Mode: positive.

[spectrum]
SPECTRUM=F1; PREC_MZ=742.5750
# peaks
184.0430; 100
480.3869; 3
502.4343; 6
601.5591; 93
681.7753; 3
682.5563; 23 C40H77NO5P+ loss of C2H4O2
683.5435; 18
-> Ion formula probably C42H81NO7P+. Eluted at 1211 s.

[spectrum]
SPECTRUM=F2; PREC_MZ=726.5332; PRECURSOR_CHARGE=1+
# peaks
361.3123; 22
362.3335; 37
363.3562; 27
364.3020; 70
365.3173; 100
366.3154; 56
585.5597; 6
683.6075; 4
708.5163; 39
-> Ion formula probably C41H75NO7P+. The selected precursor is its M+2 isotope peak. (p = 0.74). Eluted at 1217 s.

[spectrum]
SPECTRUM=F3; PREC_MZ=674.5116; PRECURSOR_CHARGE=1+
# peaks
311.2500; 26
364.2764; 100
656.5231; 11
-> Ion formula probably C37H73NO7P+. (p = 0.62). Eluted at 1216 s.

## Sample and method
Sample origin: Homo sapiens
Acquired on: LTQ Orbitrap Velos
Sample: treatment: viral protein NSP8 plasmid; material: cells; time: 48 h; strain: HEK293T
Data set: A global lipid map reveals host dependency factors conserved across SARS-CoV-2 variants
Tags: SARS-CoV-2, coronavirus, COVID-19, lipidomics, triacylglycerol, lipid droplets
